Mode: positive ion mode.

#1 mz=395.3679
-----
• 395.368 100 C29H47+ precursor
• 145.101 47 C11H13+
• 159.117 40 C12H15+
• 81.070 34 C6H9+
• 133.101 30 C10H13+
• 147.117 26 C11H15+
• 95.086 21 C7H11+
• 71.086 16 C5H11+
• 109.101 15 C8H13+
• 173.133 15 C13H17+
-----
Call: C29H47+; most likely C29H50O2 as [M+H-2H2O]+. No structure assigned. tR 381 s.

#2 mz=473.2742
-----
• 113.023 100 C5H5O3+
• 231.014 40 C8H7O8+
• 203.018 31 C7H7O7+
• 57.070 28 C4H9+
• 159.029 28 C6H7O5+
• 169.086 27 C9H13O3+
• 185.008 20 C7H5O6+
• 315.144 19 C15H23O7+
• 157.014 12 C6H5O5+
• 69.034 12 C4H5O+
-----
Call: C24H41O9+; most likely C24H40O9 as [M+H]+. No structure assigned. Class: Carboxylic acids and derivatives. tR 381 s.
Ranked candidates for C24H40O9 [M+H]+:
  tetrabutyl oxolane-2,3,4,5-tetracarboxylate, CCCCOC(=O)C1OC(C(=O)OCCCC)C(C(=O)OCCCC)C1C(=O)OCCCC (15%)
  tetrakis(2-methylpropyl) oxolane-2,3,4,5-tetracarboxylate, CC(C)COC(=O)C1OC(C(=O)OCC(C)C)C(C(=O)OCC(C)C)C1C(=O)OCC(C)C (13%)
  none of these (72%)

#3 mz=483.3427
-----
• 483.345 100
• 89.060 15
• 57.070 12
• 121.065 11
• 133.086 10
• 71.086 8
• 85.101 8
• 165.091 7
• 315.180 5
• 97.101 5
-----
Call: By mass alone: 165.091 C10H13O2+, 133.086 C6H13O3+, 121.065 C8H9O+, 97.101 C7H13+, 89.060 C4H9O2+, 85.101 C6H13+, 71.086 C5H11+, 57.070 C4H9+. tR 382 s.

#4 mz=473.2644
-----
• 473.264 100 C22H43NaO7P+ precursor
• 259.034 13 C8H13NaO6P+
• 417.202 13 C18H35NaO7P+
• 179.068 13 C8H12NaO3+
• 315.098 12 C12H21NaO6P+
• 139.003 8
• 389.170 7 C16H31NaO7P+
• 343.128 7 C14H25NaO6P+
• 157.013 6
• 185.008 6
-----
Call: C22H43NaO7P+; most likely C22H43O7P as [M+Na]+. No structure assigned. tR 383 s.

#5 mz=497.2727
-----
• 497.272 100 C24H42NaO9+ precursor
• 441.211 25 C20H34NaO9+
• 89.060 24 C4H9O2+
• 133.086 15 C6H13O3+
• 385.147 11 C16H26NaO9+
• 57.070 10 C4H9+
• 71.086 8 C5H11+
• 103.075 8 C5H11O2+
• 59.050 5 C3H7O+
• 177.112 5 C8H17O4+
-----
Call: Best ion formula, uncertain: C24H42NaO9+. tR 383 s.

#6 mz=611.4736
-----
• 89.060 100 C4H9O2+
• 133.086 39 C6H13O3+
• 57.070 30 C4H9+
• 71.086 24 C5H11+
• 85.101 19 C6H13+
• 177.112 10 C8H17O4+
• 73.065 8 C4H9O+
• 117.091 6 C6H13O2+
• 87.044 6 C4H7O2+
• 69.070 6 C5H9+
-----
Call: Tentatively CCCCCCCCCCCCCCOCCOCCOCCOCCOCCOCCOCCOCCOCCO or a related isomer (C32H66O10, [M+H]+). Class: Organooxygen compounds. tR 384 s.
Ranked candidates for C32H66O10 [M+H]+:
  CCCCCCCCCCCCCCOCCOCCOCCOCCOCCOCCOCCOCCOCCO (56%)
  none of these (44%)

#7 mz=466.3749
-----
• 89.060 100
• 133.086 71
• 71.086 59 C5H11+
• 239.149 56 C10H23O6+
• 57.070 46 C4H9+
• 73.029 40 C3H5O2+
• 85.101 38 C6H13+
• 421.351 14
• 103.039 13 C4H7O3+
• 177.112 12
-----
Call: C24H52NO7+; most likely C24H48O7 as [M+NH4]+. No structure assigned. tR 385 s.
Ranked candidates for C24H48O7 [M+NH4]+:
  CCCCCCCCCCCCCC(=O)OCCOCCOCCOCCOCCO (7%)
  CCCCCCCCCCCCCOCCOCCOCCOCCOCCOC=O (in silico) (7%)
  CCCCCCCCCCCCOCCOCCOCCOCCOCCOC(C)=O (4%)
  none of these (82%)

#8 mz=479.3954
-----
• 89.060 100
• 133.086 35
• 71.086 27 C5H11+
• 57.070 24 C4H9+
• 85.101 19 C6H13+
• 177.112 9
• 73.065 7 C4H9O+
• 221.116 6
• 83.086 4 C6H11+
• 97.101 3
-----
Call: Tentatively 3,6,9,12,15,18-Hexaoxadotriacontan-1-ol, CCCCCCCCCCCCCCOCCOCCOCCOCCOCCOCCO or a related isomer (C26H54O7, [M+H]+). Class: Organooxygen compounds. tR 386 s.
Ranked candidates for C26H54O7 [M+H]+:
  3,6,9,12,15,18-Hexaoxadotriacontan-1-ol, CCCCCCCCCCCCCCOCCOCCOCCOCCOCCOCCO (67%)
  none of these (33%)

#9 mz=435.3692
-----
• 89.060 100
• 133.086 43
• 71.086 27 C5H11+
• 57.070 27 C4H9+
• 85.101 17 C6H13+
• 239.149 8 C10H23O6+
• 177.112 5
• 73.065 5 C4H9O+
• 417.335 4
• 83.086 4 C6H11+
-----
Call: Tentatively CCCCCCCCCCCCCCOCCOCCOCCOCCOCCO or a related isomer (C24H50O6, [M+H]+). tR 387 s.
Ranked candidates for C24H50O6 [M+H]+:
  CCCCCCCCCCCCCCOCCOCCOCCOCCOCCO (54%)
  none of these (46%)

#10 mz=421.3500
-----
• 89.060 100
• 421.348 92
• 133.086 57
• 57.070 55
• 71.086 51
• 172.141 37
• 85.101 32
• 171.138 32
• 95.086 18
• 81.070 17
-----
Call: By mass alone: 171.138 C10H19O2+, 133.086 C6H13O3+, 95.086 C7H11+, 89.060 C4H9O2+, 85.101 C6H13+, 81.070 C6H9+, 71.086 C5H11+, 57.070 C4H9+. tR 387 s.

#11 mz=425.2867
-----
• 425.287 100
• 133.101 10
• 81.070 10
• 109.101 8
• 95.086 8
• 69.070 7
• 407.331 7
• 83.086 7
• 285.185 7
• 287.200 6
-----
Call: By mass alone: 133.101 C10H13+, 109.101 C8H13+, 95.086 C7H11+, 83.086 C6H11+, 81.070 C6H9+, 69.070 C5H9+. tR 388 s.

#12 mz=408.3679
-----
• 89.060 100
• 133.086 37
• 195.123 30 C8H19O5+
• 57.070 30 C4H9+
• 71.086 29 C5H11+
• 85.101 23 C6H13+
• 391.343 23 C22H47O5+
• 59.050 14 C3H7O+
• 103.076 14 C5H11O2+
• 107.070 12 C4H11O3+
-----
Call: Tentatively 2-[2-[2-(2-tetradecoxyethoxy)ethoxy]ethoxy]ethanol, CCCCCCCCCCCCCCOCCOCCOCCOCCO or a related isomer (C22H46O5, [M+NH4]+). tR 388 s.
Ranked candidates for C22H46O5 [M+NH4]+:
  2-[2-[2-(2-tetradecoxyethoxy)ethoxy]ethoxy]ethanol, CCCCCCCCCCCCCCOCCOCCOCCOCCO (68%)
  none of these (32%)

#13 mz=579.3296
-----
• 262.995 100 C8H8O8P+
• 180.990 93 C4H6O6P+
• 235.000 54 C7H8O7P+
• 244.985 22 C8H6O7P+
• 319.058 19
• 162.979 19 C4H4O5P+
• 152.995 16 C3H6O5P+
• 219.006 16 C7H8O6P+
• 237.053 15 C8H14O6P+
• 449.194 11 C20H34O9P+
-----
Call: C28H52O10P+; most likely C28H51O10P as [M+H]+. No structure assigned. tR 388 s.
Ranked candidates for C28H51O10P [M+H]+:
  CCCCOC(=O)CC(C(=O)OCCCC)P(=O)(OCCCC)C(CC(=O)OCCCC)C(=O)OCCCC (in silico) (18%)
  none of these (82%)

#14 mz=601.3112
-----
• 601.312 100 C28H51NaO10P+ precursor
• 315.097 82 C12H21NaO6P+
• 259.034 48 C8H13NaO6P+
• 179.068 45 C8H12NaO3+
• 527.239 24 C24H41NaO9P+
• 499.244 21 C23H41NaO8P+
• 545.250 12 C24H43NaO10P+
• 213.029 12 C7H11NaO4P+
• 177.029 10 C4H11NaO4P+
• 471.176 9 C20H33NaO9P+
-----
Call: C28H51NaO10P+; most likely C28H51O10P as [M+Na]+. No structure assigned. tR 388 s.

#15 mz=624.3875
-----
• 262.995 100 C8H8O8P+
• 180.990 88 C4H6O6P+
• 235.001 44 C7H8O7P+
• 449.194 24
• 319.058 22 C12H16O8P+
• 244.985 17 C8H6O7P+
• 237.053 16 C8H14O6P+
• 375.121 14
• 219.006 13 C7H8O6P+
• 162.979 13 C4H4O5P+
-----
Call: Best ion formula, uncertain: C30H59NO10P+. tR 389 s.

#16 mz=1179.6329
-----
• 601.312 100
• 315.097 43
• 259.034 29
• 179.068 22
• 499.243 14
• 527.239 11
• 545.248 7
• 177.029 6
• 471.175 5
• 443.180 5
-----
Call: Composition C56H102NaO20P2+; not identified further. Another ion of the same compound would help confirm this. Some main peaks are unassigned, so the spectrum may be mixed. tR 389 s.

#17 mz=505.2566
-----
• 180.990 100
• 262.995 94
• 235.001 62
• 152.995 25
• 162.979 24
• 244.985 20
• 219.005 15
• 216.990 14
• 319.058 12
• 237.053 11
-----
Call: Formula candidates: C24H42O9P+ 0.51. Top candidate: [M+H]+ of C24H41O9P. If C24H42O9P+: fragment formulas: 319.058 C12H16O8P+, 262.995 C8H8O8P+, 244.985 C8H6O7P+, 237.053 C8H14O6P+, 235.001 C7H8O7P+, 219.005 C7H8O6P+, 216.990 C7H6O6P+, 180.990 C4H6O6P+, 162.979 C4H4O5P+, 152.995 C3H6O5P+. tR 390 s.

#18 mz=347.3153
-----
• 89.060 100
• 71.086 31 C5H11+
• 57.070 29 C4H9+
• 151.097 27 C6H15O4+
• 85.101 17 C6H13+
• 133.086 15
• 107.070 6 C4H11O3+
• 59.050 3
• 103.076 2
• 69.070 2
-----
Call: Likely 2-[2-(2-tetradecoxyethoxy)ethoxy]ethanol, CCCCCCCCCCCCCCOCCOCCOCCO or a close isomer (C20H42O4, [M+H]+). tR 390 s.
Ranked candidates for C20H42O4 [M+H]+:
  2-[2-(2-tetradecoxyethoxy)ethoxy]ethanol, CCCCCCCCCCCCCCOCCOCCOCCO (71%)
  none of these (29%)

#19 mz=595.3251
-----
• 180.990 100 C4H6O6P+
• 99.008 71 C4H3O3+
• 89.023 34 C3H5O3+
• 57.070 26 C4H9+
• 152.995 22 C3H6O5P+
• 162.979 22 C4H4O5P+
• 237.052 12 C8H14O6P+
• 155.071 11 C8H11O3+
• 117.019 9 C4H5O4+
• 409.126 8 C16H26O10P+
-----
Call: Best ion formula, uncertain: C28H52O11P+. tR 392 s.

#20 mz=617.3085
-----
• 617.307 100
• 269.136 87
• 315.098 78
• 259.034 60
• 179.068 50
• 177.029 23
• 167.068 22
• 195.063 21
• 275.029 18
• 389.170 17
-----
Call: Unassigned. tR 393 s.

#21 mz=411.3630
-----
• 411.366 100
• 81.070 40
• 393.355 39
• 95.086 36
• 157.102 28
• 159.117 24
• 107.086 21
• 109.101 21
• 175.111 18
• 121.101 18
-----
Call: By mass alone: 159.117 C12H15+, 157.102 C12H13+, 121.101 C9H13+, 109.101 C8H13+, 107.086 C8H11+, 95.086 C7H11+, 81.070 C6H9+. tR 395 s.

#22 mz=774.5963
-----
• 89.060 100 C4H9O2+
• 133.086 53 C6H13O3+
• 71.086 30 C5H11+
• 57.070 26 C4H9+
• 85.102 25 C6H13+
• 177.112 22 C8H17O4+
• 59.050 15 C3H7O+
• 117.091 11 C6H13O2+
• 184.073 9
• 73.065 9 C4H9O+
-----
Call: Tentatively CCCCCCCCCCCCCCCOCCOCCOCCOCCOCCOCCOCCOCCOCCOCCOCCOCCO or a related isomer (C39H80O13, [M+NH4]+). tR 396 s.
Ranked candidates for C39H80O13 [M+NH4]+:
  CCCCCCCCCCCCCCCOCCOCCOCCOCCOCCOCCOCCOCCOCCOCCOCCOCCO (55%)
  none of these (45%)

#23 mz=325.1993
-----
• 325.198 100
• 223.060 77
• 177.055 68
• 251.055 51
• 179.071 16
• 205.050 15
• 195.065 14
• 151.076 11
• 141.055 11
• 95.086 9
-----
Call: Best ion formula, uncertain: C16H30NaO5+. This spectrum alone may not be enough to confirm it. tR 397 s.

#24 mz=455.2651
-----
• 251.055 100
• 223.060 99 C11H11O5+
• 177.055 70 C10H9O3+
• 437.344 53
• 269.066 50 C12H13O7+
• 179.070 39 C10H11O3+
• 95.086 22 C7H11+
• 109.101 21 C8H13+
• 205.050 21 C11H9O4+
• 207.066 21 C11H11O4+
-----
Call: Best ion formula, uncertain: C24H39O8+. tR 398 s.

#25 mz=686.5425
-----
• 89.060 100 C4H9O2+
• 133.086 53 C6H13O3+
• 177.112 20 C8H17O4+
• 57.070 19 C4H9+
• 71.086 19 C5H11+
• 85.101 15 C6H13+
• 117.091 7 C6H13O2+
• 87.044 7 C4H7O2+
• 131.071 7 C6H11O3+
• 73.065 5 C4H9O+
-----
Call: Tentatively CCCCCCCCCCCCCCCOCCOCCOCCOCCOCCOCCOCCOCCOCCOCCO or a related isomer (C35H72O11, [M+NH4]+). tR 399 s.
Ranked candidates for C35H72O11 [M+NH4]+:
  CCCCCCCCCCCCCCCOCCOCCOCCOCCOCCOCCOCCOCCOCCOCCO (40%)
  none of these (60%)

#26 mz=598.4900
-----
• 89.060 100
• 133.086 50
• 71.086 28 C5H11+
• 57.070 25 C4H9+
• 85.101 20 C6H13+
• 177.112 18
• 87.044 7 C4H7O2+
• 73.065 7 C4H9O+
• 117.091 5 C6H13O2+
• 581.464 5 C31H65O9+
-----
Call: Tentatively CCCCCCCCCCCCCCCOCCOCCOCCOCCOCCOCCOCCOCCO or a related isomer (C31H64O9, [M+NH4]+). tR 400 s.
Ranked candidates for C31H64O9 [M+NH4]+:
  CCCCCCCCCCCCCCCOCCOCCOCCOCCOCCOCCOCCOCCO (65%)
  none of these (35%)

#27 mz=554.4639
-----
• 89.060 100
• 133.086 50
• 71.086 26 C5H11+
• 57.070 21 C4H9+
• 85.101 19 C6H13+
• 177.112 13
• 327.202 8 C14H31O8+
• 537.435 7
• 73.065 6 C4H9O+
• 97.101 5 C7H13+
-----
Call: Tentatively CCCCCCCCCCCCCCCOCCOCCOCCOCCOCCOCCOCCO or a related isomer (C29H60O8, [M+NH4]+). Class: Organooxygen compounds. tR 401 s.
Ranked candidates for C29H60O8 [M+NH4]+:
  CCCCCCCCCCCCCCCOCCOCCOCCOCCOCCOCCOCCO (65%)
  none of these (35%)

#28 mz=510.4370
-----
• 89.060 100
• 133.086 48
• 71.086 25 C5H11+
• 57.070 23 C4H9+
• 85.101 16 C6H13+
• 177.112 13
• 493.410 11 C27H57O7+
• 283.175 11 C12H27O7+
• 73.065 5 C4H9O+
• 97.101 5 C7H13+
-----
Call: Tentatively CCCCCCCCCCCCCCCOCCOCCOCCOCCOCCOCCO or a related isomer (C27H56O7, [M+NH4]+). tR 403 s.
Ranked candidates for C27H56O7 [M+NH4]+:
  CCCCCCCCCCCCCCCOCCOCCOCCOCCOCCOCCO (64%)
  none of these (36%)

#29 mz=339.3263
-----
• 57.070 100 C4H9+
• 71.086 86 C5H11+
• 83.086 61 C6H11+
• 69.070 60 C5H9+
• 95.086 53 C7H11+
• 97.101 53 C7H13+
• 81.070 51 C6H9+
• 85.101 49 C6H13+
• 135.117 39 C10H15+
• 121.101 36 C9H13+
-----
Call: Tentatively 8-hydroxydocosanoic acid, CCCCCCCCCCCCCCC(O)CCCCCCC(=O)O or a related isomer (C22H44O3, [M+H-H2O]+). tR 403 s.

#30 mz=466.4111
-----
• 89.060 100
• 133.086 54
• 57.070 27 C4H9+
• 71.086 27 C5H11+
• 85.101 22 C6H13+
• 239.149 18 C10H23O6+
• 449.384 16 C25H53O6+
• 177.112 11
• 97.101 5 C7H13+
• 73.065 5 C4H9O+
-----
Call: Tentatively CCCCCCCCCCCCCCCOCCOCCOCCOCCOCCO or a related isomer (C25H52O6, [M+NH4]+). Class: Organooxygen compounds. tR 403 s.
Ranked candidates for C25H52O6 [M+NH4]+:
  CCCCCCCCCCCCCCCOCCOCCOCCOCCOCCO (55%)
  none of these (45%)

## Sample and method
Sample origin: Homo sapiens
Mass spectrometer: Q Exactive
Preparation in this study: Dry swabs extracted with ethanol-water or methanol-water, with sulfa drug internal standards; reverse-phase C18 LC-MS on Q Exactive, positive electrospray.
Time: day 16
Method: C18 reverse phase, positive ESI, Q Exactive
Clinical group: Staphylococcus aureus device infection
Material: feces swab
Extract: ethanol-water (9:1)
Treatment: bacteriophage therapy with antibiotics
Title: Bacteriophage
